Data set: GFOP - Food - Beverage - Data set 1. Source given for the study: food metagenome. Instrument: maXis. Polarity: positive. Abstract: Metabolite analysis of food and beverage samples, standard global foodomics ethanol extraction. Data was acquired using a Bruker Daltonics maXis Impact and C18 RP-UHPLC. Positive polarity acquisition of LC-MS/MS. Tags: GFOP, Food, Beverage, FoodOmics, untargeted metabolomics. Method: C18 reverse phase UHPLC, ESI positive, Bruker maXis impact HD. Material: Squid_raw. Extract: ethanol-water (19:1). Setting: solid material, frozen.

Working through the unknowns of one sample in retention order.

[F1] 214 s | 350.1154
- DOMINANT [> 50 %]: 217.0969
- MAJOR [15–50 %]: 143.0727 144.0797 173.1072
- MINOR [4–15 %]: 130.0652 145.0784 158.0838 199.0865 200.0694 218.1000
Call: Low-mass fragments fit 144.0797 C10H10N+, 130.0652 C9H8N+. No formula scored well. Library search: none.

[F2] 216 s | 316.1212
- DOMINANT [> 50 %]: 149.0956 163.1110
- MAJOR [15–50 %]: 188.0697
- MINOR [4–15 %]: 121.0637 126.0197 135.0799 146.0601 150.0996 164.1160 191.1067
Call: C14H22NO5S+; most likely C14H21NO5S as [M+H]+. No structure assigned. Estimated probability 0.80.
Fragment ions: 121.0637: C8H9O+ loss of C6H13NO4S; 135.0799: C9H11O+ loss of C5H11NO4S; 146.0601: C9H8NO+ loss of C5H14O4S; 149.0956: C10H13O+ loss of C4H9NO4S; 163.1110: C11H15O+ loss of C3H7NO4S; 188.0697: C11H10NO2+ loss of C3H12O3S; 191.1067: C12H15O2+ loss of C2H7NO3S

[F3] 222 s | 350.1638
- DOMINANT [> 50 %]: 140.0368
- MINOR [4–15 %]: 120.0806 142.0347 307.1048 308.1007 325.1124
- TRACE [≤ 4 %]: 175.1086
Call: Low-mass fragments fit 120.0806 C8H10N+. Candidate ion formulas, none certain: C15H28NO6S+ (score 0.13, explains 59%). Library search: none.

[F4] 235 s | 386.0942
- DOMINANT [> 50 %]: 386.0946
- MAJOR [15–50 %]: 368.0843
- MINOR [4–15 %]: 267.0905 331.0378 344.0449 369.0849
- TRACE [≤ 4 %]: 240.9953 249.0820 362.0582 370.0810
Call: Precursor loses C3H6 to 344.0449. Candidate ion formulas, none certain: C16H21ClN3O4S+ (score 0.24, explains 74%). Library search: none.

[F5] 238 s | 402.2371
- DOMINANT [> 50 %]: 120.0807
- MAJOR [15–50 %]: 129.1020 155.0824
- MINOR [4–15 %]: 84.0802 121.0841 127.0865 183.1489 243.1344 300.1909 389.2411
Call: Low-mass fragments fit 120.0807 C8H10N+, 84.0802 C5H10N+. No formula scored well. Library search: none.

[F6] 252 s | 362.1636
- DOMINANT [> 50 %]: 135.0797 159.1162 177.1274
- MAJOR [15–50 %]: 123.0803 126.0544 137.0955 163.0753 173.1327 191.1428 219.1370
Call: Best ion formula, uncertain: C16H28NO6S+. Estimated probability 0.67.
Fragment ions: 123.0803: C8H11O+; 126.0544: C6H8NO2+; 135.0797: C9H11O+; 137.0955: C9H13O+; 159.1162: C12H15+; 163.0753: C10H11O2+ loss of C6H17NO4S; 173.1327: C13H17+ loss of C3H11NO6S; 177.1274: C12H17O+ loss of C4H11NO5S; 191.1428: C13H19O+ loss of C3H9NO5S; 219.1370: C14H19O2+ loss of C2H9NO4S

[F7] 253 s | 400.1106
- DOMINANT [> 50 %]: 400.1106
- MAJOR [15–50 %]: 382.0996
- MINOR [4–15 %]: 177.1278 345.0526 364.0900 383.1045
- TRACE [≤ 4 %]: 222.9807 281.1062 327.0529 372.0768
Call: Precursor loses H2O to 382.0996, 2 H2O to 364.0900. No formula scored well. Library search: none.

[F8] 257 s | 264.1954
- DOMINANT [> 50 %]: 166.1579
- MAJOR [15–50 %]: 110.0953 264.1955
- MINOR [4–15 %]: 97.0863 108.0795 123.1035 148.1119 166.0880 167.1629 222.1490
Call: C16H26NO2+; most likely C16H25NO2 as [M+H]+. No structure assigned. Estimated probability 0.71.
Fragment ions: 110.0953: C7H12N+ loss of C9H14O2; 148.1119: C10H14N+ loss of C6H12O2; 166.1579: C11H20N+ loss of C5H6O2; 222.1490: C13H20NO2+ loss of C3H6; 264.1955: C16H26NO2+ precursor

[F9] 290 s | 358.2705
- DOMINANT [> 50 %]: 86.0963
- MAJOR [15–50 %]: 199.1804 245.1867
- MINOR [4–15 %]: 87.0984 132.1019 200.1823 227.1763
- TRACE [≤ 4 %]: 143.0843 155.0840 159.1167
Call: C18H36N3O4+; most likely C18H35N3O4 as [M+H]+. No structure assigned. Estimated probability 0.98.
Fragment ions: 86.0963: C5H12N+; 132.1019: C6H14NO2+; 199.1804: C11H23N2O+ loss of C7H13NO3; 227.1763: C12H23N2O2+ loss of C6H13NO2; 245.1867: C12H25N2O3+ loss of C6H11NO
Possible structures for C18H35N3O4 [M+H]+ (probability): Leu-leu-leu, CC(C)CC(N)C(=O)NC(CC(C)C)C(=O)NC(CC(C)C)C(=O)O, p=0.15; Ile-Ile-Ile, CCC(C)C(N)C(=O)NC(C(=O)NC(C(=O)O)C(C)CC)C(C)CC, p=0.04; none of these, p=0.81

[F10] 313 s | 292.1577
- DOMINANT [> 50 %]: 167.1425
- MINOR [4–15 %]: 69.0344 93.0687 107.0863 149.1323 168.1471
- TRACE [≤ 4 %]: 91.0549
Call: Candidate ion formulas, none certain: C13H26NO4S+ (score 0.73, explains 78%). The first would be C13H25NO4S as [M+H]+. Under C13H26NO4S+: main product ions: 167.1425 C11H19O+, 149.1323 C11H17+, 107.0863 C8H11+, 93.0687 C7H9+. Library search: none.

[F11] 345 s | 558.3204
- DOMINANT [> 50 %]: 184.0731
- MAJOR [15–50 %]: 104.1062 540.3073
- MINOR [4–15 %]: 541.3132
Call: A weak lead: LPC 20:5;O, C28H48NO8P, [M+H]+. Estimated probability 0.77.
Fragment ions: 104.1062: C5H14NO+; 184.0731: C5H15NO4P+; 540.3073: C28H47NO7P+ loss of H2O

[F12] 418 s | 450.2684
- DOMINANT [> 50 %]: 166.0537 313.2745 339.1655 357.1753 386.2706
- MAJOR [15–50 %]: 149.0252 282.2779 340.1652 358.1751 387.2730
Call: Best ion formula, uncertain: C25H40NO4S+.

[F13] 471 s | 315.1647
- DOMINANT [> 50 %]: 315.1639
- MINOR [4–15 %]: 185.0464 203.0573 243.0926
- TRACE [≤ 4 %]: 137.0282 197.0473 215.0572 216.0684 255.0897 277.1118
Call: No formula scored well. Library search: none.
